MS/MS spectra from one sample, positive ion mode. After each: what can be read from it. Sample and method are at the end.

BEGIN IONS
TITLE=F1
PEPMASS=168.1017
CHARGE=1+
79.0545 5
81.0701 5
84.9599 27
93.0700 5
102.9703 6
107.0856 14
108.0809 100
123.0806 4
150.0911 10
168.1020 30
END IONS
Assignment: Likely formula C9H13NO2 ([M+H]+, ion C9H14NO2+). Elutes at 257 s.
Peak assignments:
- 168.1020 = C9H14NO2+ precursor
- 150.0911 = C9H12NO+ (loss of H2O)
- 123.0806 = C8H11O+ (loss of CH3NO)
- 108.0809 = C7H10N+ (loss of C2H4O2)
- 107.0856 = C8H11+ (loss of CH3NO2)
- 93.0700 = C7H9+ (loss of C2H5NO2)
- 81.0701 = C6H9+ (loss of C3H5NO2)
- 79.0545 = C6H7+ (loss of C3H7NO2)

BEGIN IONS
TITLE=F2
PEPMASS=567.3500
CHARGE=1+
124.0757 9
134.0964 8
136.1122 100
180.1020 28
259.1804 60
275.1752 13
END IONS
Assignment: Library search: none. No confident formula. Fragments with one fitting formula: 136.1122 C9H14N+, 134.0964 C9H12N+. Elutes at 258 s.

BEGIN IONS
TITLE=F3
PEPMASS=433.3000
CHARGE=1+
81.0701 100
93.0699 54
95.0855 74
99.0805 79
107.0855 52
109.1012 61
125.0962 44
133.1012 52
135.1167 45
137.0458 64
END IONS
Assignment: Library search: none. No confident formula. Fragments with one fitting formula: 135.1167 C10H15+, 109.1012 C8H13+, 107.0855 C8H11+, 95.0855 C7H11+, 93.0699 C7H9+, 81.0701 C6H9+. Elutes at 259 s.

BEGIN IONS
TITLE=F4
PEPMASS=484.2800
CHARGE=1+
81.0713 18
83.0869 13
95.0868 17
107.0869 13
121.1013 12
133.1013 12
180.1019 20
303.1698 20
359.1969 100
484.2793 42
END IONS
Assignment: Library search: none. Candidate ion formulas, none certain: C25H43NO6P+, score 0.10. Elutes at 262 s.

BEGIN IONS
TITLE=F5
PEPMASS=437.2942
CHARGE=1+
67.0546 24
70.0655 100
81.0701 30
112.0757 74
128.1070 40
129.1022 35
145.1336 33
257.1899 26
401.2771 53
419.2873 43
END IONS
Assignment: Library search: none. No confident formula. Fragments with one fitting formula: 81.0701 C6H9+, 70.0655 C4H8N+, 67.0546 C5H7+. Often a marker: 70.0655 (proline immonium); isomers are possible. Elutes at 264 s.

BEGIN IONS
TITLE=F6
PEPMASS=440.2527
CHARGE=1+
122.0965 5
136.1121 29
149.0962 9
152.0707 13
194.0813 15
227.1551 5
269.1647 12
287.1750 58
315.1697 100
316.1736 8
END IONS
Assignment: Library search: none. No confident formula. Fragments with one fitting formula: 136.1121 C9H14N+, 122.0965 C8H12N+. Elutes at 266 s.

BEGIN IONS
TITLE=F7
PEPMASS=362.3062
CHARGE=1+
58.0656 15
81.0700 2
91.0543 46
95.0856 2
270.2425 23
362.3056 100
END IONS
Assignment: Likely C[N+](C)(CCCCCCCCCCCCCC(=O)O)Cc1ccccc1 or a close isomer (C23H40NO2, [M]+). Class: Benzene and substituted derivatives. Elutes at 267 s.
Ranked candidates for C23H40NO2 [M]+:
- C[N+](C)(CCCCCCCCCCCCCC(=O)O)Cc1ccccc1 74%
- not listed 26%
Peak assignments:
- 362.3056 = C23H40NO2+ precursor
- 270.2425 = C16H32NO2+ (loss of C7H8)
- 95.0856 = C7H11+
- 91.0543 = C7H7+
- 81.0700 = C6H9+
- 58.0656 = C3H8N+

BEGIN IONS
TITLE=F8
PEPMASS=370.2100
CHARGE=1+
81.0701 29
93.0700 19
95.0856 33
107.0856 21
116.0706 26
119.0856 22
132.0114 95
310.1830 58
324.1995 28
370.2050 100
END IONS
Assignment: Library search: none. No confident formula. Fragments with one fitting formula: 119.0856 C9H11+, 116.0706 C5H10NO2+, 107.0856 C8H11+, 95.0856 C7H11+, 93.0700 C7H9+, 81.0701 C6H9+. Elutes at 268 s.

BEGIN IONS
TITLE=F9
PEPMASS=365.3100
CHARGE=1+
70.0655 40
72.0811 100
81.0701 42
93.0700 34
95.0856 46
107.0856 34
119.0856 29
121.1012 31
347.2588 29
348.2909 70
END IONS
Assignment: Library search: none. No confident formula. Fragments with one fitting formula: 119.0856 C9H11+, 107.0856 C8H11+, 95.0856 C7H11+, 93.0700 C7H9+, 81.0701 C6H9+, 72.0811 C4H10N+, 70.0655 C4H8N+. Often a marker: 70.0655 (proline immonium); isomers are possible. Elutes at 268 s.

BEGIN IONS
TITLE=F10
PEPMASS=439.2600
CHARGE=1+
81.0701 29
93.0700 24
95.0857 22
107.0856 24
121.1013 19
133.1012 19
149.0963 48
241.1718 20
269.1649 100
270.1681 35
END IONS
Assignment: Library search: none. No confident formula. Fragments with one fitting formula: 107.0856 C8H11+, 95.0857 C7H11+, 93.0700 C7H9+, 81.0701 C6H9+. Elutes at 269 s.

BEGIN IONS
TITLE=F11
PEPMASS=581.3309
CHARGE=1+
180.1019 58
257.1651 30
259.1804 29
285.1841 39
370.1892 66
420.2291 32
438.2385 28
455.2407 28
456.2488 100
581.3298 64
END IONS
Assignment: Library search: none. No confident formula. Elutes at 269 s.

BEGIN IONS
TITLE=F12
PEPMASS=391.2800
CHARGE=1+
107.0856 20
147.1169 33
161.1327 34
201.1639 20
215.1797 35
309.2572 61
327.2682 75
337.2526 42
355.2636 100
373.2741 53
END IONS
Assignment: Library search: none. No confident formula. Fragments with one fitting formula: 161.1327 C12H17+, 147.1169 C11H15+, 107.0856 C8H11+. Elutes at 272 s.

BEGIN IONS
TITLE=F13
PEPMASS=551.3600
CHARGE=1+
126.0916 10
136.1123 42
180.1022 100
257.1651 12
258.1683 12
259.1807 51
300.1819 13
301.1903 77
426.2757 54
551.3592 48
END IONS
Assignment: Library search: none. No confident formula. Fragments with one fitting formula: 136.1123 C9H14N+. Elutes at 274 s.

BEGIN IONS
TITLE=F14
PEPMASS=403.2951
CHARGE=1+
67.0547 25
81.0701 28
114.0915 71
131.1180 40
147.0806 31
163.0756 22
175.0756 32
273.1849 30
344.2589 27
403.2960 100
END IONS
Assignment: Ion formula probably C24H39N2O3+. Elutes at 275 s.
Peak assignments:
- 403.2960 = C24H39N2O3+ precursor
- 344.2589 = C22H34NO2+ (loss of C2H5NO)
- 273.1849 = C18H25O2+
- 175.0756 = C11H11O2+
- 163.0756 = C10H11O2+
- 147.0806 = C10H11O+
- 131.1180 = C6H15N2O+
- 114.0915 = C6H12NO+
- 81.0701 = C6H9+
- 67.0547 = C5H7+

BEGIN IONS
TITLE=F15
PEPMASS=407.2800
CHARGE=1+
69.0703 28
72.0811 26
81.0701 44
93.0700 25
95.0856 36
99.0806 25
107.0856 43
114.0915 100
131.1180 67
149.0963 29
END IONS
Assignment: The ion is C24H39O5+. Elutes at 276 s.
Peak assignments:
- 149.0963 = C10H13O+
- 107.0856 = C8H11+
- 99.0806 = C6H11O+
- 95.0856 = C7H11+
- 93.0700 = C7H9+
- 81.0701 = C6H9+
- 69.0703 = C5H9+

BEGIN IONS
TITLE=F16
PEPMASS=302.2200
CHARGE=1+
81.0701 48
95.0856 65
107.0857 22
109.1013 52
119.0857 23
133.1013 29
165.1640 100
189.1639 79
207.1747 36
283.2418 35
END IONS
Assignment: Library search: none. No confident formula. Fragments with one fitting formula: 165.1640 C12H21+, 119.0857 C9H11+, 109.1013 C8H13+, 107.0857 C8H11+, 95.0856 C7H11+, 81.0701 C6H9+. Elutes at 277 s.

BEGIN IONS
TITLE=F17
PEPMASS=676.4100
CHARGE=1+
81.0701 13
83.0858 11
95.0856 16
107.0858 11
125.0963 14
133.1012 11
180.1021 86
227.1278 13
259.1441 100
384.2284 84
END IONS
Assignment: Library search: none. No confident formula. Fragments with one fitting formula: 107.0858 C8H11+, 95.0856 C7H11+, 83.0858 C6H11+, 81.0701 C6H9+. Elutes at 280 s.

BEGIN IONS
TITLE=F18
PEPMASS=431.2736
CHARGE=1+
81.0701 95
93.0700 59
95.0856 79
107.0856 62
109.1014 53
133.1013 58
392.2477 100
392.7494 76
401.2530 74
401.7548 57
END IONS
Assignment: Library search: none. Candidate ion formulas, none certain: C25H39N2O2S+, score 0.22. Fragments with one fitting formula: 109.1014 C8H13+, 107.0856 C8H11+, 95.0856 C7H11+, 93.0700 C7H9+, 81.0701 C6H9+. Elutes at 284 s.

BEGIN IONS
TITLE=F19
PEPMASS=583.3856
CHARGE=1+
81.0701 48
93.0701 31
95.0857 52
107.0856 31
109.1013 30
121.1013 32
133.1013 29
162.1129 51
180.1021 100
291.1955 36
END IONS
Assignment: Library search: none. No confident formula. Fragments with one fitting formula: 162.1129 C7H16NO3+, 109.1013 C8H13+, 107.0856 C8H11+, 95.0857 C7H11+, 93.0701 C7H9+, 81.0701 C6H9+. Elutes at 284 s.

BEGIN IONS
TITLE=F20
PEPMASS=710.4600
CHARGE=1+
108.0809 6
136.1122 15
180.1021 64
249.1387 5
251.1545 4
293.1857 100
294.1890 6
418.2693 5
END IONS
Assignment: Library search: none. No confident formula. Fragments with one fitting formula: 136.1122 C9H14N+, 108.0809 C7H10N+. Elutes at 287 s.

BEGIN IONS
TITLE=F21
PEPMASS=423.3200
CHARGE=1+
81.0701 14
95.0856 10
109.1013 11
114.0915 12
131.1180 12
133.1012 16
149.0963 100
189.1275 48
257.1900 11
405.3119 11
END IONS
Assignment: Ion formula probably C24H43N2O4+. A better scan would help confirm this. Elutes at 287 s.
Peak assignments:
- 405.3119 = C24H41N2O3+ (loss of H2O)
- 189.1275 = C13H17O+
- 149.0963 = C10H13O+
- 131.1180 = C6H15N2O+
- 114.0915 = C6H12NO+
- 109.1013 = C8H13+
- 95.0856 = C7H11+
- 81.0701 = C6H9+

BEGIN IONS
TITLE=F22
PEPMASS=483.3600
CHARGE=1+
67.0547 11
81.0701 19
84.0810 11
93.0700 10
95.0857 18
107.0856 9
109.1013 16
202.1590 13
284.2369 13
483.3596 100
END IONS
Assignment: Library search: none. Candidate ion formulas, none certain: C30H47N2O3+, score 0.13. Fragments with one fitting formula: 109.1013 C8H13+, 107.0856 C8H11+, 95.0857 C7H11+, 93.0700 C7H9+, 84.0810 C5H10N+, 81.0701 C6H9+, 67.0547 C5H7+. Often a marker: 84.0810 (lysine or pipecolate immonium); isomers are possible. Elutes at 288 s.

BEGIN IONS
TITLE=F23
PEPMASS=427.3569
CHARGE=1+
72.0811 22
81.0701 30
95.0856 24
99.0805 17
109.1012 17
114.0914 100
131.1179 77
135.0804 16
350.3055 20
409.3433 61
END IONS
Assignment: Ion formula probably C29H47O2+. Elutes at 293 s.

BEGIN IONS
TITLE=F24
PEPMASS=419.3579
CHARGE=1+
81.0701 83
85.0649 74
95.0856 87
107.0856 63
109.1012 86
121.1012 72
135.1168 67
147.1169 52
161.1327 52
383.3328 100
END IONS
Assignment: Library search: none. No confident formula. Fragments with one fitting formula: 161.1327 C12H17+, 147.1169 C11H15+, 135.1168 C10H15+, 109.1012 C8H13+, 107.0856 C8H11+, 95.0856 C7H11+, 81.0701 C6H9+. Elutes at 293 s.

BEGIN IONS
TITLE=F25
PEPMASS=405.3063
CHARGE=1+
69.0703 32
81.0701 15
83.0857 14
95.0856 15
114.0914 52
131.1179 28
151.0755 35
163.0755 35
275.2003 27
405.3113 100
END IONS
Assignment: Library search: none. Candidate ion formulas, none certain: C19H41N4O5+, score 0.10. Fragments with one fitting formula: 95.0856 C7H11+, 83.0857 C6H11+, 81.0701 C6H9+, 69.0703 C5H9+. Elutes at 294 s.

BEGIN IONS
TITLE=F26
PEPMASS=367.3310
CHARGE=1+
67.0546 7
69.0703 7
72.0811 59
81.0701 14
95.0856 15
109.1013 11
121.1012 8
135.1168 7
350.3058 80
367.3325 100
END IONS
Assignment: Tentatively the lipid FA 18:2;O amide of putrescine (C22H42N2O2, [M+H]+). Elutes at 296 s.
Peak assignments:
- 367.3325 = C22H43N2O2+ precursor
- 350.3058 = C22H40NO2+ (loss of NH3)
- 135.1168 = C10H15+
- 109.1013 = C8H13+
- 95.0856 = C7H11+
- 81.0701 = C6H9+
- 72.0811 = C4H10N+
- 69.0703 = C5H9+
- 67.0546 = C5H7+

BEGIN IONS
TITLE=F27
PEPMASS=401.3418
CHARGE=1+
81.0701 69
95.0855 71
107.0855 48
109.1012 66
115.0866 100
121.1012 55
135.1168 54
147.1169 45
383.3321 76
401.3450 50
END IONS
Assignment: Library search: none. No confident formula. Mass differences fit H2O to 383.3321. Fragments with one fitting formula: 147.1169 C11H15+, 135.1168 C10H15+, 115.0866 C5H11N2O+, 109.1012 C8H13+, 107.0855 C8H11+, 95.0855 C7H11+, 81.0701 C6H9+. Elutes at 296 s.

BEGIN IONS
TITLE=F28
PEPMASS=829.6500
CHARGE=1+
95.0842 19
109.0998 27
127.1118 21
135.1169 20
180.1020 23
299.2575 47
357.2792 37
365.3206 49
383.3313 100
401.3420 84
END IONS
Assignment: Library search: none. No confident formula. Fragments with one fitting formula: 135.1169 C10H15+. Elutes at 299 s.

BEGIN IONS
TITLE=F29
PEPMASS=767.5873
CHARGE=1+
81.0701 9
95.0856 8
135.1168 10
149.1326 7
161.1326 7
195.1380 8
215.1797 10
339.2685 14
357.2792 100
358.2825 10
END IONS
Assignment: Ion formula probably C48H79O7+. This ion alone may not settle the call. Elutes at 299 s.
Peak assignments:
- 357.2792 = C24H37O2+
- 339.2685 = C24H35O+
- 215.1797 = C16H23+
- 195.1380 = C12H19O2+
- 161.1326 = C12H17+
- 149.1326 = C11H17+
- 135.1168 = C10H15+
- 95.0856 = C7H11+
- 81.0701 = C6H9+

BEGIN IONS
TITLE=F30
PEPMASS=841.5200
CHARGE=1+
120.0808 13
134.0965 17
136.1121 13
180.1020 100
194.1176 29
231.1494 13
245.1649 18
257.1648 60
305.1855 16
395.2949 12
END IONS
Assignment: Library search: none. No confident formula. Fragments with one fitting formula: 136.1121 C9H14N+, 134.0965 C9H12N+, 120.0808 C8H10N+. Elutes at 299 s.

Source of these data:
Source: Homo sapiens
MS platform: Q Exactive
Study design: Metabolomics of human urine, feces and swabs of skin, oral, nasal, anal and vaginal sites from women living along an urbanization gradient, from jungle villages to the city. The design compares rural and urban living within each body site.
This injection: extract: ethanol-water (9:1); clinical group: healthy; method: C18 positive ESI, Q Exactive; material: feces
Title: Amerindians UrbanizationGradient
MassIVE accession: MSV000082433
